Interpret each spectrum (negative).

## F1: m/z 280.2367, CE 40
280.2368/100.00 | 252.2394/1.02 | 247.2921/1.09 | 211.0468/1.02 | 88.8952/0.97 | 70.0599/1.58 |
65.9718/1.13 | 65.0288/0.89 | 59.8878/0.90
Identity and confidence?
Ion formula probably C18H31O2-. The selected precursor is its M+1 isotope peak. RT = 660 s

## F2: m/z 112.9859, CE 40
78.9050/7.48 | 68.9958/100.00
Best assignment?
Neutral losses: CO2 to 68.9958. Tentatively Trifluoroacetic acid, O=C(O)C(F)(F)F (C2HF3O2, [M-H]-). A better scan would help confirm this. (p = 0.51). RT = 662 s.
Candidates for C2HF3O2 [M-H]-, with the chance of each: Trifluoroacetic acid, O=C(O)C(F)(F)F 51%; 2,2-difluoro-2-hydroxyacetyl fluoride, O=C(F)C(O)(F)F 9%; 3,3,4-trifluorodioxetane, FC1OOC1(F)F 4%; not listed 36%

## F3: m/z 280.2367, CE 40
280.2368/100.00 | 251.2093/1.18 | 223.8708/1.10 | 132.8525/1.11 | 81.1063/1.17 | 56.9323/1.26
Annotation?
Ion formula probably C18H31O2-. The selected precursor is its M+1 isotope peak. RT = 665 s

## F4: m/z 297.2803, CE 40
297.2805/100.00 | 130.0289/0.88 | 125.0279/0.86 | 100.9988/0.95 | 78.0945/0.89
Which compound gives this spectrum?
Ion formula probably C19H37O2-. RT = 665 s

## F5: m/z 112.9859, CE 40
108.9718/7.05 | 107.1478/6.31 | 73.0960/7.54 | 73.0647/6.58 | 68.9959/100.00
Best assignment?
Neutral losses: CO2 to 68.9959. Tentatively Trifluoroacetic acid, O=C(O)C(F)(F)F (C2HF3O2, [M-H]-). (p = 0.56). RT = 667 s.
Candidates for C2HF3O2 [M-H]-, with the chance of each: Trifluoroacetic acid, O=C(O)C(F)(F)F 56%; 2,2-difluoro-2-hydroxyacetyl fluoride, O=C(F)C(O)(F)F 10%; 3,3,4-trifluorodioxetane, FC1OOC1(F)F 4%; not listed 30%

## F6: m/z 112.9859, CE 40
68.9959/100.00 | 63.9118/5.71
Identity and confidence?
Neutral losses: CO2 to 68.9959. Tentatively Trifluoroacetic acid, O=C(O)C(F)(F)F (C2HF3O2, [M-H]-). A better scan would help confirm this. (p = 0.51). RT = 671 s.
Candidates for C2HF3O2 [M-H]-, with the chance of each: Trifluoroacetic acid, O=C(O)C(F)(F)F 51%; 2,2-difluoro-2-hydroxyacetyl fluoride, O=C(F)C(O)(F)F 9%; 3,3,4-trifluorodioxetane, FC1OOC1(F)F 4%; not listed 36%

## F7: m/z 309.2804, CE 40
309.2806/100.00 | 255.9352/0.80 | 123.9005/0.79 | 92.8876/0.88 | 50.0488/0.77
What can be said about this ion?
Ion formula probably C20H37O2-. RT = 672 s

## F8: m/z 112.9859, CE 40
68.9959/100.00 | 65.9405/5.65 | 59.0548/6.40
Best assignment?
Neutral losses: CO2 to 68.9959. Tentatively Trifluoroacetic acid, O=C(O)C(F)(F)F (C2HF3O2, [M-H]-). Class: Carboxylic acids and derivatives. (p = 0.56). RT = 675 s.
Candidates for C2HF3O2 [M-H]-, with the chance of each: Trifluoroacetic acid, O=C(O)C(F)(F)F 56%; 2,2-difluoro-2-hydroxyacetyl fluoride, O=C(F)C(O)(F)F 9%; 3,3,4-trifluorodioxetane, FC1OOC1(F)F 4%; not listed 31%

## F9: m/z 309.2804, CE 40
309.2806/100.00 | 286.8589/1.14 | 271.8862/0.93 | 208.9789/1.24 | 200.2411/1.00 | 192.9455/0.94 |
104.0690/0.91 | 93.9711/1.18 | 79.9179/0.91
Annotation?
Ion formula probably C20H37O2-. RT = 676 s

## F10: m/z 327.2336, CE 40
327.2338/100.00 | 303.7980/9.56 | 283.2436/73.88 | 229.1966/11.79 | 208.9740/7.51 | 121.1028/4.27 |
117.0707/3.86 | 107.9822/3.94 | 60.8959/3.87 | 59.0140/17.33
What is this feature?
Neutral losses: CO2 to 283.2436. Ion formula probably C22H31O2-. A better scan would help confirm this. (p = 0.72). RT = 680 s

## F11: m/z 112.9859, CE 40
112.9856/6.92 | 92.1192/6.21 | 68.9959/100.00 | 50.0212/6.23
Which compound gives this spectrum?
Neutral losses: CO2 to 68.9959. Tentatively Trifluoroacetic acid, O=C(O)C(F)(F)F (C2HF3O2, [M-H]-). Class: Carboxylic acids and derivatives. (p = 0.56). RT = 681 s.
Candidates for C2HF3O2 [M-H]-, with the chance of each: Trifluoroacetic acid, O=C(O)C(F)(F)F 56%; 2,2-difluoro-2-hydroxyacetyl fluoride, O=C(F)C(O)(F)F 9%; 3,3,4-trifluorodioxetane, FC1OOC1(F)F 4%; not listed 31%

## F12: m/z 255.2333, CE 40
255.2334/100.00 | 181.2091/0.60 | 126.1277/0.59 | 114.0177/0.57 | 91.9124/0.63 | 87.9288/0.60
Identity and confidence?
Ion formula probably C16H31O2-. May be an in-source fragment. RT = 687 s

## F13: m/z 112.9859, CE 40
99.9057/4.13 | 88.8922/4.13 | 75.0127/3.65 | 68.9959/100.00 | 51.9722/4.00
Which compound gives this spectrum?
Neutral losses: CO2 to 68.9959. Tentatively Trifluoroacetic acid, O=C(O)C(F)(F)F (C2HF3O2, [M-H]-). Class: Carboxylic acids and derivatives. (p = 0.56). RT = 689 s.
Candidates for C2HF3O2 [M-H]-, with the chance of each: Trifluoroacetic acid, O=C(O)C(F)(F)F 56%; 2,2-difluoro-2-hydroxyacetyl fluoride, O=C(F)C(O)(F)F 8%; 3,3,4-trifluorodioxetane, FC1OOC1(F)F 4%; not listed 32%

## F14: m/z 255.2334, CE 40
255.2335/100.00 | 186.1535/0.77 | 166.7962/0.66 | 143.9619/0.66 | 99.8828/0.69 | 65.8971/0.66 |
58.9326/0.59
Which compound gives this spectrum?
Ion formula probably C16H31O2-. May be an in-source fragment. RT = 691 s

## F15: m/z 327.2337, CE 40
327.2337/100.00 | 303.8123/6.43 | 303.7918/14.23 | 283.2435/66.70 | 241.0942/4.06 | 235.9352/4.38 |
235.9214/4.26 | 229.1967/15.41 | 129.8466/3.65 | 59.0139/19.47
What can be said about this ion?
Neutral losses: CO2 to 283.2435. A weak lead: FA 22:6, C22H32O2, [M-H]-. A better scan would help confirm this. (p = 0.65). RT = 692 s

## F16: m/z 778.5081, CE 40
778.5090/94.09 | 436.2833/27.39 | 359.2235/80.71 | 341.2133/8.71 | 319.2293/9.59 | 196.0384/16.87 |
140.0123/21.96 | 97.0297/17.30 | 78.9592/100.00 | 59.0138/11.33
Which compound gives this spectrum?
C43H73NO9P-; most likely C43H74NO9P as [M-H]-. No structure assigned. Class: Glycerophospholipids. (p = 0.96). RT = 693 s

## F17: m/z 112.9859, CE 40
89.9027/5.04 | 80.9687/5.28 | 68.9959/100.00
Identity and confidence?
Neutral losses: CO2 to 68.9959. Tentatively Trifluoroacetic acid, O=C(O)C(F)(F)F (C2HF3O2, [M-H]-). Class: Carboxylic acids and derivatives. (p = 0.53). RT = 694 s.
Candidates for C2HF3O2 [M-H]-, with the chance of each: Trifluoroacetic acid, O=C(O)C(F)(F)F 53%; 2,2-difluoro-2-hydroxyacetyl fluoride, O=C(F)C(O)(F)F 9%; difluoromethyl carbonofluoridate, O=C(F)OC(F)F 5%; not listed 33%

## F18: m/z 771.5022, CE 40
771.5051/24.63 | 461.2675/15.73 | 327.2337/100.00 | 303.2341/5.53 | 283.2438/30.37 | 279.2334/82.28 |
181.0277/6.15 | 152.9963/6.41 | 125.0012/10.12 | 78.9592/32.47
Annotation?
C45H72O8P-; most likely C45H73O8P as [M-H]-. No structure assigned. Class: Glycerophospholipids. (p = 0.98). RT = 696 s.
Candidates for C45H73O8P [M-H]-, with the chance of each: CCC=CCC=CCC=CCC=CCC=CCC=CCCC(=O)OC(COC(=O)CCCCCCCC=CCC=CCCCCC)COP(=O)(O)OCC 30%; CCC=CCC=CCC=CCC=CCC=CCC=CCCC(=O)OCC(COP(=O)(O)OCC)OC(=O)CCCCCCCC=CCC=CCCCCC (in silico) 6%; not listed 64%

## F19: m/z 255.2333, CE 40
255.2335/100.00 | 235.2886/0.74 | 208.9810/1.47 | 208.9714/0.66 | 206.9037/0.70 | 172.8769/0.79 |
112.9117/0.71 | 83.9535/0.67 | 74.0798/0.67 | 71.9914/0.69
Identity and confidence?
Ion formula probably C16H31O2-. May be an in-source fragment. RT = 700 s

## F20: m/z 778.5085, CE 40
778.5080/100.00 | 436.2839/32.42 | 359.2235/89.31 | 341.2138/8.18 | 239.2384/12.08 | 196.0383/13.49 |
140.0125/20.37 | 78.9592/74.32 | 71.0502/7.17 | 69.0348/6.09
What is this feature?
C43H73NO9P-; most likely C43H74NO9P as [M-H]-. No structure assigned. Class: Glycerophospholipids. (p = 0.96). RT = 702 s

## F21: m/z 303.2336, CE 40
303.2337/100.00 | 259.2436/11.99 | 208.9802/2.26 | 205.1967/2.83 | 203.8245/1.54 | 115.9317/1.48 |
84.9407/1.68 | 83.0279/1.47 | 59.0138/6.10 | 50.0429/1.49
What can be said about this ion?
Neutral losses: CO2 to 259.2436. C20H31O2-; most likely C20H32O2 as [M-H]-. No structure assigned. A better scan would help confirm this. (p = 0.83). RT = 703 s

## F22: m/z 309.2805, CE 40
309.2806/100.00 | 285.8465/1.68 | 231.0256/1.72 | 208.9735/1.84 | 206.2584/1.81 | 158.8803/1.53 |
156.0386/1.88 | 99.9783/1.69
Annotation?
Ion formula probably C20H37O2-. RT = 703 s

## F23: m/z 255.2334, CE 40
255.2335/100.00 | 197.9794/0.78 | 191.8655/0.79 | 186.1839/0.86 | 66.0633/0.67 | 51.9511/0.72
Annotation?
Ion formula probably C16H31O2-. May be an in-source fragment. RT = 703 s

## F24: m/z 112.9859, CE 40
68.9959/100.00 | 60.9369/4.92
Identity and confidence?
Neutral losses: CO2 to 68.9959. C2F3O2-; most likely C2HF3O2 as [M-H]-. No structure assigned. A better scan would help confirm this. (p = 0.91). RT = 705 s.
Candidates for C2HF3O2 [M-H]-, with the chance of each: Trifluoroacetic acid, O=C(O)C(F)(F)F 47%; 2,2-difluoro-2-hydroxyacetyl fluoride, O=C(F)C(O)(F)F 11%; fluoro 2,2-difluoroacetate, O=C(OF)C(F)F 3%; not listed 39%

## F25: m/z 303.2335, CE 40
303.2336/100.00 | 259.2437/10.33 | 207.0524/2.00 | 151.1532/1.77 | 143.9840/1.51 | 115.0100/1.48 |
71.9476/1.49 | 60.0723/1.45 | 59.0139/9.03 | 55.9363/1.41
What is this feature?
Neutral losses: CO2 to 259.2437. Ion formula probably C20H31O2-. Class: Fatty Acyls. May be an in-source fragment. (p = 0.89). RT = 707 s

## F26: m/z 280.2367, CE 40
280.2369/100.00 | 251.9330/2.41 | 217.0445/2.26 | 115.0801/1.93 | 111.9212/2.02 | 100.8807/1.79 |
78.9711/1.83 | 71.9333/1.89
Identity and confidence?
Ion formula probably C18H31O2-. The selected precursor is its M+1 isotope peak. RT = 709 s

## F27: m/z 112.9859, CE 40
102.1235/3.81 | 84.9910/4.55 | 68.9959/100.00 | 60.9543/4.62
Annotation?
Neutral losses: CO2 to 68.9959. Tentatively Trifluoroacetic acid, O=C(O)C(F)(F)F (C2HF3O2, [M-H]-). (p = 0.53). RT = 710 s.
Candidates for C2HF3O2 [M-H]-, with the chance of each: Trifluoroacetic acid, O=C(O)C(F)(F)F 53%; 2,2-difluoro-2-hydroxyacetyl fluoride, O=C(F)C(O)(F)F 12%; fluoro 2,2-difluoroacetate, O=C(OF)C(F)F 4%; not listed 31%

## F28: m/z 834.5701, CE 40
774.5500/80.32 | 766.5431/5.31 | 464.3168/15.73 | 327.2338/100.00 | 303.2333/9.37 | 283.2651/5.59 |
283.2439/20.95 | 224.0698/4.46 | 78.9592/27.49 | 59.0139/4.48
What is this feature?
Neutral losses: C2H4O2 to 774.5500. Likely the lipid PC O-38:7 (C46H80NO7P, [M+HCOO]-). (p = 0.75). RT = 712 s

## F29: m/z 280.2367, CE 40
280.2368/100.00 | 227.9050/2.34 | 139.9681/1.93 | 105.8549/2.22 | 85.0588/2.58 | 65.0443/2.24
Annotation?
Ion formula probably C18H31O2-. The selected precursor is its M+1 isotope peak. RT = 714 s

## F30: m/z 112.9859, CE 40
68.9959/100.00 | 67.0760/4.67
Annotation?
Neutral losses: CO2 to 68.9959. C2F3O2-; most likely C2HF3O2 as [M-H]-. No structure assigned. A better scan would help confirm this. (p = 0.91). RT = 715 s.
Candidates for C2HF3O2 [M-H]-, with the chance of each: Trifluoroacetic acid, O=C(O)C(F)(F)F 47%; 2,2-difluoro-2-hydroxyacetyl fluoride, O=C(F)C(O)(F)F 11%; fluoro 2,2-difluoroacetate, O=C(OF)C(F)F 3%; not listed 39%

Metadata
Organism: Homo sapiens
Mass spectrometer: Thermo Q Exactive HF-X Orbitrap
Preparation in this study: Cells extracted with methanol:acetonitrile:water (2:2:1), dried, reconstituted in 50% methanol; UPLC BEH C18, positive and negative ESI, Q Exactive HF-X, full scan 70-1050 m/z with data-dependent MS/MS.
Treatment: beta-glucan plus physiologic carbon sources
Method: reversed phase C18, negative mode
Material: monocytes (cultured cells)
This injection: chromatography: Reversed phase; ACQUITY UPLC BEH C18 (100 x 2.1mm,1.7um); sample source: Cultured cells
Dataset: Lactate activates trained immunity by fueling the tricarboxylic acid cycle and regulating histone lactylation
